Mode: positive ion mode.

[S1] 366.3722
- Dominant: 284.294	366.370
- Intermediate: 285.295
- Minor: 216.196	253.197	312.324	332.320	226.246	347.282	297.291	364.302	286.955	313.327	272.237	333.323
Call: [M+H]+ of C24H47NO; probably N-cyclohexyloctadecanamide, CCCCCCCCCCCCCCCCCC(=O)NC1CCCCC1 or a near isomer. A better scan would help confirm this. tR 597 s.
Structure candidates for C24H47NO [M+H]+, most likely first: N-cyclohexyloctadecanamide, CCCCCCCCCCCCCCCCCC(=O)NC1CCCCC1: 0.73; not listed: 0.27
Fragment ions: 366.370 precursor; 284.294 C18H38NO+ loss of C6H10

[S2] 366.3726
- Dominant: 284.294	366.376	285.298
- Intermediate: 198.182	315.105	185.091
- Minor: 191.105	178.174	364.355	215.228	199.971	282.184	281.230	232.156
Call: [M+H]+ of C24H47NO; probably N-cyclohexyloctadecanamide, CCCCCCCCCCCCCCCCCC(=O)NC1CCCCC1 or a near isomer. A better scan would help confirm this. tR 599 s.
Structure candidates for C24H47NO [M+H]+, most likely first: N-cyclohexyloctadecanamide, CCCCCCCCCCCCCCCCCC(=O)NC1CCCCC1: 0.73; not listed: 0.27
Fragment ions: 366.376 precursor; 284.294 C18H38NO+ loss of C6H10

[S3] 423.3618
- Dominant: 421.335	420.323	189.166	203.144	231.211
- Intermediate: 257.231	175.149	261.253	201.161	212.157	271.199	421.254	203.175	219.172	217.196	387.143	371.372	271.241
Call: Tentative composition C30H47O+. A better scan would help confirm this. Much of the strong signal is not assigned to this ion. tR 604 s.

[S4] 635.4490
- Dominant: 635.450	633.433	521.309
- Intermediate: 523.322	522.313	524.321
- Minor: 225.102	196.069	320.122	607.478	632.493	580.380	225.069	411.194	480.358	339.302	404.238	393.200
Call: Tentative composition C35H64NaO8+. This ion alone may not settle the call. tR 611 s.

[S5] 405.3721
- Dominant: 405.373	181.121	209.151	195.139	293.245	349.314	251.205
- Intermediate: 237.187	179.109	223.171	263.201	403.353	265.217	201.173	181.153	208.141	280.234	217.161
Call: Tentative composition C27H49O2+. A better scan would help confirm this. tR 615 s.

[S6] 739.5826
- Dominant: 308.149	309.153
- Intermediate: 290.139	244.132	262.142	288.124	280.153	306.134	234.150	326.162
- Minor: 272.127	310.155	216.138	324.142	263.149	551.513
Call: Candidate ion formulas, none certain: C42H79N2O8+ (88% of fragment height). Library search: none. tR 623 s.

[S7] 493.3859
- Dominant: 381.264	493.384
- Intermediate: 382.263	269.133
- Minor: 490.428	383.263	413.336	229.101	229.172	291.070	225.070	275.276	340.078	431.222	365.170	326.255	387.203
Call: Candidate ion formulas, none certain: C30H53O5+ (38% of fragment height). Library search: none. tR 628 s.

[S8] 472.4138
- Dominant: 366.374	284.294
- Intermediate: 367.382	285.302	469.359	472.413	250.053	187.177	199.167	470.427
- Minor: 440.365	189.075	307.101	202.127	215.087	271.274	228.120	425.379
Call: Candidate ion formulas, none certain: C31H54NO2+ (51% of fragment height). Top candidate: [M+H]+ of C31H53NO2. Assuming C31H54NO2+: assigned ions: 366.374 C24H48NO+, 284.294 C18H38NO+. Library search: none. tR 628 s.

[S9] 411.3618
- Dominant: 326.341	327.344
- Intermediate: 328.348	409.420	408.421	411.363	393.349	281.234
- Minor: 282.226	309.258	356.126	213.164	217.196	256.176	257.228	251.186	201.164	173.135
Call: Ion formula C29H47O+; adduct and structure open. A better scan would help confirm this. Much of the strong signal is not assigned to this ion. tR 630 s.

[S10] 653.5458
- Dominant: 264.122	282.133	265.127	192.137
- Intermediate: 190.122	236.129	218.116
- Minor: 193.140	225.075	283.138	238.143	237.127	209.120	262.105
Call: Tentative composition C38H73N2O6+. This ion alone may not settle the call. tR 631 s.
Fragment ions: 282.133 C14H20NO5+; 264.122 C14H18NO4+; 192.137 C12H18NO+; 190.122 C12H16NO+

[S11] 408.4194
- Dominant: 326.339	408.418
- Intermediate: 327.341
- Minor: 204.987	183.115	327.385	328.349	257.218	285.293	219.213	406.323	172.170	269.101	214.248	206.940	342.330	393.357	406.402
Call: Tentative composition C27H54NO+. A better scan would help confirm this. tR 632 s.

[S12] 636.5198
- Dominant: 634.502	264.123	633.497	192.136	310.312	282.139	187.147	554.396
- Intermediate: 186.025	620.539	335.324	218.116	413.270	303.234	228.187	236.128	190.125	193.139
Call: Tentative composition C38H70NO6+. tR 632 s.

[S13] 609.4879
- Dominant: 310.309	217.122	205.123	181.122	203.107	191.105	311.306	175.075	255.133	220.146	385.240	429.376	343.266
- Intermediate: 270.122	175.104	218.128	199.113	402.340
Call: Tentative composition C40H65O4+. A better scan would help confirm this. Much of the strong signal is not assigned to this ion. tR 633 s.

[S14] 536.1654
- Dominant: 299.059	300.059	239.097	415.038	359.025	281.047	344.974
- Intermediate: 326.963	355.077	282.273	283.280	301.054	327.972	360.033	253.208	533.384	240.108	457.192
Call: Likely siloxane background ion. A better scan would help confirm this. tR 636 s.

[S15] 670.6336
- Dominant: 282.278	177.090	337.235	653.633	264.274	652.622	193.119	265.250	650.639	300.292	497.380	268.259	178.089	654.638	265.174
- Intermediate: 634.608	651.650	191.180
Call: Likely the lipid Cer 41:0;O4 (C41H83NO5, [M+H]+). tR 640 s.

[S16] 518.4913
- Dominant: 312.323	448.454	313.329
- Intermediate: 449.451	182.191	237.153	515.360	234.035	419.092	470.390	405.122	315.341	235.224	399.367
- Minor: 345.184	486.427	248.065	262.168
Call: Tentative composition C34H64NO2+. A better scan would help confirm this. Much of the strong signal is not assigned to this ion. tR 642 s.

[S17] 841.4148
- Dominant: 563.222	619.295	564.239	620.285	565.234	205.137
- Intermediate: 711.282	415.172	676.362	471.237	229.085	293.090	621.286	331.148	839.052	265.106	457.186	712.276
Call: Tentative composition C49H61O12+. A better scan would help confirm this. tR 644 s.

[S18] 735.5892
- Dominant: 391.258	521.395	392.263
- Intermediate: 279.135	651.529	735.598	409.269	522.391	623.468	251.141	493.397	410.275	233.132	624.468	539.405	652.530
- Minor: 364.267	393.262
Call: Tentative composition C43H79N2O7+. tR 645 s.
Fragment ions: 651.529 C38H71N2O6+ loss of C5H8O; 539.405 C30H55N2O6+ loss of C13H24O; 522.391 C31H54O6+•; 521.395 C30H53N2O5+; 409.269 C22H37N2O5+; 391.258 C22H35N2O4+; 279.135 C14H19N2O4+; 233.132 C18H17+

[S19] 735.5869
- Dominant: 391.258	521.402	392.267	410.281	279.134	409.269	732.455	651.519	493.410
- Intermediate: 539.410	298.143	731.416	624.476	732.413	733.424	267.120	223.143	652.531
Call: Tentative composition C43H79N2O7+. tR 646 s.
Fragment ions: 652.531 C42H70NO4+ loss of CH9NO3; 651.519 C39H71O7+ loss of C4H8N2; 624.476 C40H64O5+•; 493.410 C27H57O7+; 409.269 C22H37N2O5+; 392.267 C22H36N2O4+•; 391.258 C22H35N2O4+; 298.143 C18H20NO3+; 279.134 C14H19N2O4+; 223.143 C12H19N2O2+

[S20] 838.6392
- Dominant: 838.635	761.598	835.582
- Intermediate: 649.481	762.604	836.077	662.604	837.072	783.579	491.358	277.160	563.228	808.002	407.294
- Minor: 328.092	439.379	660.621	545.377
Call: Tentative composition C46H89NNaO10+. This ion alone may not settle the call. tR 650 s.

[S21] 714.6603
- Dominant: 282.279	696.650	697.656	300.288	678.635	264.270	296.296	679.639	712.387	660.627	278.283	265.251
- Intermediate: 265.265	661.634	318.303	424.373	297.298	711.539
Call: Tentatively the lipid Cer 43:0;O5 (C43H87NO6, [M+H]+). A better scan would help confirm this. tR 655 s.
Fragment ions: 696.650 C43H86NO5+ loss of H2O; 660.627 C43H82NO3+ loss of 3 H2O; 300.288 C18H38NO2+; 282.279 C18H36NO+; 278.283 C19H36N+; 265.251 C18H33O+

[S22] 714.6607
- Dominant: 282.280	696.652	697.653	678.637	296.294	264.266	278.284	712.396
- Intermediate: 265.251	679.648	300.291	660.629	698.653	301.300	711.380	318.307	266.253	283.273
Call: Tentatively the lipid Cer 43:0;O5 (C43H87NO6, [M+H]+). A better scan would help confirm this. tR 656 s.
Fragment ions: 696.652 C43H86NO5+ loss of H2O; 678.637 C43H84NO4+ loss of 2 H2O; 660.629 C43H82NO3+ loss of 3 H2O; 296.294 C19H38NO+; 282.280 C18H36NO+; 278.284 C19H36N+; 265.251 C18H33O+

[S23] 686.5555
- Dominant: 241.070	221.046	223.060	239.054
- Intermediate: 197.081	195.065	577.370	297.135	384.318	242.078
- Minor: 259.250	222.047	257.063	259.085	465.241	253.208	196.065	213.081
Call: Tentative composition C39H76NO8+. A better scan would help confirm this. tR 659 s.
Fragment ions: 241.070 C11H13O6+; 239.054 C11H11O6+; 223.060 C11H11O5+; 197.081 C10H13O4+; 195.065 C10H11O4+

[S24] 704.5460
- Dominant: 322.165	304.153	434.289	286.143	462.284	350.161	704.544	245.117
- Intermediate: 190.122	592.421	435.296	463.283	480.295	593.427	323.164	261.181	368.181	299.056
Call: Candidate ion formulas, none certain: C42H74NO7+ (90% of fragment height). Top candidate: [M+H]+ of C42H73NO7. Assuming C42H74NO7+: assigned ions: 592.421 C34H58NO7+, 480.295 C26H42NO7+, 462.284 C26H40NO6+, 434.289 C25H40NO5+, 350.161 C18H24NO6+, 323.164 C21H23O3+, 322.165 C17H24NO5+, 304.153 C17H22NO4+, 286.143 C17H20NO3+, 245.117 C15H17O3+, 190.122 C12H16NO+. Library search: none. tR 668 s.

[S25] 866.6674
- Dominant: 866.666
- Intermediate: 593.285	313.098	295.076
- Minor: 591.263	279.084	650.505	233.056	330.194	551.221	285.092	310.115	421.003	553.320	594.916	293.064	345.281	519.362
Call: Tentative composition C48H93NNaO10+. This ion alone may not settle the call. tR 691 s.

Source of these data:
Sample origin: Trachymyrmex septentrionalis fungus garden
Instrument: maXis
This injection: method: C18 reversed phase, ESI, maXis Q-TOF; extract: dichloromethane/methanol; material: fungus garden
Study: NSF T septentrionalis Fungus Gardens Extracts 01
